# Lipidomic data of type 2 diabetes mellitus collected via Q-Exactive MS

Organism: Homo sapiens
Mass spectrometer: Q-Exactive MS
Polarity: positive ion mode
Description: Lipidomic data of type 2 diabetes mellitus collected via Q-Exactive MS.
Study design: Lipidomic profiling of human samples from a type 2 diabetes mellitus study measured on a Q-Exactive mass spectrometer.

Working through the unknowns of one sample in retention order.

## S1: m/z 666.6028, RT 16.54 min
55.055   9.9 [C4H7+]
57.071   36.2 [C4H9+]
59.061   30.9
60.045   33.5
67.055   49.3 [C5H7+]
69.071   79.2 [C5H9+]
71.086   22.7 [C5H11+]
79.055   10.6 [C6H7+]
81.070   78.6 [C6H9+]
83.086   61.5 [C6H11+]
85.102   12.0 [C6H13+]
93.070   22.6 [C7H9+]
95.086   74.5 [C7H11+]
97.102   40.8 [C7H13+]
107.086   12.9 [C8H11+]
109.101   40.3 [C8H13+]
111.117   23.4 [C8H15+]
121.101   11.7 [C9H13+]
123.117   14.0 [C9H15+]
135.117   21.6 [C10H15+]
264.268   14.0
339.290   88.7 [C21H39O3+]
341.304   59.4
365.305   50.0
367.321   91.8 [C23H43O3+]
631.564   100.0
632.566   24.3
648.629   24.6
Which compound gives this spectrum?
The ion is C41H80NO5+. Class: Glycerolipids. (p = 1.00)

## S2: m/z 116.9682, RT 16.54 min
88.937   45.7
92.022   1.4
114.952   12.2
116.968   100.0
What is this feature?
Likely inorganic or metal-containing ion. (p = 0.80)

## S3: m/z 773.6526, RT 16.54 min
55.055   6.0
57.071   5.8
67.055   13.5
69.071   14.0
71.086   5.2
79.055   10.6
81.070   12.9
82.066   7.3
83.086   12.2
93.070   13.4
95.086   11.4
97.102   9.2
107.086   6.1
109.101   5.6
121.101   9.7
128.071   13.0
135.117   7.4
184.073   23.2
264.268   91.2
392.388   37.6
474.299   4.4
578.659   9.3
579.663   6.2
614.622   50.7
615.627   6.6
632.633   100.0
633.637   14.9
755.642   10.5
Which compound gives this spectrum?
The ion is C44H90N2O6P+.

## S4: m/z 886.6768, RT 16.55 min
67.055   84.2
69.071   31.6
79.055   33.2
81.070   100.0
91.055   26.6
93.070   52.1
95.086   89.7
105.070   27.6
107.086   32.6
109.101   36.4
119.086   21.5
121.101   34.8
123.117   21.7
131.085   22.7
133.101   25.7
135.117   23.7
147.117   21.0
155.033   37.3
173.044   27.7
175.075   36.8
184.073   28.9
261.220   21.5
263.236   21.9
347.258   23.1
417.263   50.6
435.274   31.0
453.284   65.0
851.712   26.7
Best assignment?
Small ions: 147.117 C11H15+, 135.117 C10H15+, 133.101 C10H13+, 131.085 C10H11+, 123.117 C9H15+, 121.101 C9H13+, 119.086 C9H11+, 109.101 C8H13+, 107.086 C8H11+, 105.070 C8H9+, 95.086 C7H11+, 93.070 C7H9+, 91.055 C7H7+, 81.070 C6H9+, 79.055 C6H7+, 69.071 C5H9+, 67.055 C5H7+. Often a marker: 91.055 (benzyl or tropylium); isomers are possible.

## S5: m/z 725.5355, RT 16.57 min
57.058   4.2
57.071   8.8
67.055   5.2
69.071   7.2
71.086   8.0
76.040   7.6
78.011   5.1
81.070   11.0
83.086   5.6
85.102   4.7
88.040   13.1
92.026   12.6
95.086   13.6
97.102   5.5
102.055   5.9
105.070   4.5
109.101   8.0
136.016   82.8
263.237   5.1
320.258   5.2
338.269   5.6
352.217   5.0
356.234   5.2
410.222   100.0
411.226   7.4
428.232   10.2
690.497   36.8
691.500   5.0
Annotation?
Small ions: 109.101 C8H13+, 102.055 C4H8NO2+, 97.102 C7H13+, 95.086 C7H11+, 88.040 C3H6NO2+, 83.086 C6H11+, 81.070 C6H9+, 76.040 C2H6NO2+, 71.086 C5H11+, 69.071 C5H9+, 67.055 C5H7+.

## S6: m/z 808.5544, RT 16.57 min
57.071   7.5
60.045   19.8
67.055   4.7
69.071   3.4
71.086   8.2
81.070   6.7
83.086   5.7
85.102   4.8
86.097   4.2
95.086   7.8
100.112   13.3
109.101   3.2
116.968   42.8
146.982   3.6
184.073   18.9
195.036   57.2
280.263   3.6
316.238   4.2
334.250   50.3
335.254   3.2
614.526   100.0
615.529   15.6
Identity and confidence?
Small ions: 100.112 C6H14N+, 95.086 C7H11+, 83.086 C6H11+, 81.070 C6H9+, 71.086 C5H11+, 60.045 C2H6NO+.

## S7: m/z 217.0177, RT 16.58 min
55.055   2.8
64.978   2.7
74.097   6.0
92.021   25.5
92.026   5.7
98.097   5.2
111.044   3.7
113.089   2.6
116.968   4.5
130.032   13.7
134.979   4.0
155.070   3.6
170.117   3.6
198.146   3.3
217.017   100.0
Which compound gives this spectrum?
Likely inorganic or metal-containing ion. This scan alone may not settle the call. (p = 0.78)

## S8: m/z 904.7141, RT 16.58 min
86.097   18.6 [C5H12N+]
125.000   11.0 [C2H6O4P+]
184.073   100.0 [C5H15NO4P+]
195.036   3.8
904.714   12.8 [precursor]
Annotation?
Ion C54H99NO7P+, likely [M+H]+ of C54H98NO7P; structure open. (p = 0.88)

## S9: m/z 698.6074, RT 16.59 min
57.071   4.9 [C4H9+]
67.055   6.4 [C5H7+]
69.071   7.6 [C5H9+]
71.086   6.5 [C5H11+]
81.070   17.5 [C6H9+]
83.086   10.8 [C6H11+]
93.070   6.5 [C7H9+]
95.086   21.0 [C7H11+]
97.102   6.8 [C7H13+]
105.070   7.2 [C8H9+]
107.086   8.6 [C8H11+]
109.101   21.6 [C8H13+]
111.117   5.7 [C8H15+]
119.086   6.7 [C9H11+]
121.101   9.4 [C9H13+]
123.117   7.6 [C9H15+]
133.101   7.4 [C10H13+]
135.117   18.4 [C10H15+]
147.117   27.7 [C11H15+]
149.132   11.1 [C11H17+]
161.132   24.7 [C12H17+]
175.148   11.2 [C13H19+]
189.164   4.5 [C14H21+]
215.179   5.2
243.210   6.4
282.279   23.3
369.351   100.0
370.355   11.7
Which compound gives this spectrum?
The ion is C45H80NO4+. Class: Steroids and steroid derivatives. (p = 0.91)

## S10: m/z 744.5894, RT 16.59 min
57.071   55.7 [C4H9+]
60.045   28.6 [C2H6NO+]
67.055   8.4 [C5H7+]
69.070   11.4 [C5H9+]
71.086   14.2 [C5H11+]
78.011   8.9
81.070   17.0 [C6H9+]
83.086   6.1 [C6H11+]
85.065   24.6 [C5H9O+]
95.086   17.9 [C7H11+]
97.102   8.0 [C7H13+]
109.101   9.6 [C8H13+]
184.073   21.9 [C10H11NNaO+]
197.081   16.1 [C10H13O4+]
262.251   5.9 [C16H33NNa+]
280.263   16.5 [C18H34NO+]
298.229   7.7
299.212   7.6
308.295   10.6 [C20H38NO+]
309.297   9.6
316.240   15.1 [C21H32O2+•]
334.250   49.0 [C22H33NNa+]
418.308   19.1 [C27H41NNaO+]
428.293   15.0 [C28H39NNaO+]
446.303   100.0 [C28H41NNaO2+]
447.305   9.0
464.314   12.2 [C28H43NNaO3+]
726.579   36.7 [C47H77NNaO3+]
Annotation?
Tentative composition C47H79NNaO4+. This ion alone may not settle the call. (p = 0.60)

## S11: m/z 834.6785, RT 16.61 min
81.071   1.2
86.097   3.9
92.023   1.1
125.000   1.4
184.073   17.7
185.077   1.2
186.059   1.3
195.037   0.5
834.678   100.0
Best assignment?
Small ions: 86.097 C5H12N+, 81.071 C6H9+.

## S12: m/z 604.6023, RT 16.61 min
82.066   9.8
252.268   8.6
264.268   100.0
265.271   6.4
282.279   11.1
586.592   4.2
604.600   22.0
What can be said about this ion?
The ion is C40H78NO2+.

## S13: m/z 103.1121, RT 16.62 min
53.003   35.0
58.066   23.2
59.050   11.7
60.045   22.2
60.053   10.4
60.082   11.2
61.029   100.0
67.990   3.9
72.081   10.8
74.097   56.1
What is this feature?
Small ions: 74.097 C4H12N+, 72.081 C4H10N+.

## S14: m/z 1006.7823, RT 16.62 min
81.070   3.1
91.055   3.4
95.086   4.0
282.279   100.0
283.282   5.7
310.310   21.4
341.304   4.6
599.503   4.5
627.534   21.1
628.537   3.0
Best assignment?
The ion is C59H109NO9P+.

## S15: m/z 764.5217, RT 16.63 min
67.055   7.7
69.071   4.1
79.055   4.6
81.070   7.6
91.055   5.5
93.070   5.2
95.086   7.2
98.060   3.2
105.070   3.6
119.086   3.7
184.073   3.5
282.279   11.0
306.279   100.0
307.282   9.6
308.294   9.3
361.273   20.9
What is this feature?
Tentative composition C43H75NO8P+.

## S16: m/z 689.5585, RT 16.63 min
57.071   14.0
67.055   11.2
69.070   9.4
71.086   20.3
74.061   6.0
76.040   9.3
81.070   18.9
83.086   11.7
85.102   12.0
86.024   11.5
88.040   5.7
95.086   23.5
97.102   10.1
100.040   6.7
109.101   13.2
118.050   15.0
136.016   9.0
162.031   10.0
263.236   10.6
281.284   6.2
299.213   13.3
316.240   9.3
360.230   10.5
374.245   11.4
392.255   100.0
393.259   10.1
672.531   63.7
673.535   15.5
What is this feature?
Formula candidates: C40H73N4O5+, score 0.35. Small ions: 118.050 C4H8NO3+, 109.101 C8H13+, 100.040 C4H6NO2+, 97.102 C7H13+, 95.086 C7H11+, 88.040 C3H6NO2+, 86.024 C3H4NO2+, 85.102 C6H13+, 83.086 C6H11+, 81.070 C6H9+, 76.040 C2H6NO2+, 74.061 C3H8NO+, 71.086 C5H11+, 69.070 C5H9+, 67.055 C5H7+.

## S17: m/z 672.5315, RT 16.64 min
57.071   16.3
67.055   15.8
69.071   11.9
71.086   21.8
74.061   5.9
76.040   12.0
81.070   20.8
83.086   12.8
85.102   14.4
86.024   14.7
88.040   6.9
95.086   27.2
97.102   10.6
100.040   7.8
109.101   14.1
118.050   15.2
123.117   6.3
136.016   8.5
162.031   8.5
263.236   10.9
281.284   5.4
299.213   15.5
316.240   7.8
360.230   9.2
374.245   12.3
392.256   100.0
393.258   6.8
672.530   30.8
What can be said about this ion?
Small ions: 123.117 C9H15+, 118.050 C4H8NO3+, 109.101 C8H13+, 100.040 C4H6NO2+, 97.102 C7H13+, 95.086 C7H11+, 88.040 C3H6NO2+, 86.024 C3H4NO2+, 85.102 C6H13+, 83.086 C6H11+, 81.070 C6H9+, 76.040 C2H6NO2+, 74.061 C3H8NO+, 71.086 C5H11+, 69.071 C5H9+, 67.055 C5H7+.

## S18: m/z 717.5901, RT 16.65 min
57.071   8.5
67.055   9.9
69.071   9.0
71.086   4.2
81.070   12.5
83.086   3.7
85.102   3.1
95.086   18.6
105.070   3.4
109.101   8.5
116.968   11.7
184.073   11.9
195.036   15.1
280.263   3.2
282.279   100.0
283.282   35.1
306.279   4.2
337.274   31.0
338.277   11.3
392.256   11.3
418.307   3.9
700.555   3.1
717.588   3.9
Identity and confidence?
Small ions: 109.101 C8H13+, 95.086 C7H11+, 81.070 C6H9+, 69.071 C5H9+, 67.055 C5H7+.

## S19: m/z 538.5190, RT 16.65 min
57.071   13.8 [C4H9+]
58.066   34.3 [C3H8N+]
59.061   17.5
69.070   3.1 [C5H9+]
71.086   15.9 [C5H11+]
72.045   3.1 [C3H6NO+]
73.029   1.6 [C3H5O2+]
83.086   1.2
85.029   1.5
85.102   3.2 [C6H13+]
86.061   3.3 [C4H8NO+]
97.101   1.1
103.039   10.5 [C4H7O3+]
118.050   5.2 [C4H8NO3+]
146.081   12.9 [C6H12NO3+]
336.363   3.4 [C23H46N+]
338.377   14.9
380.389   4.6 [C25H50NO+]
408.382   3.3
426.394   37.7
427.398   5.1
538.519   100.0 [precursor]
Best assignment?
Tentative composition C34H68NO3+. This spectrum alone may not be enough to confirm it. (p = 0.55)
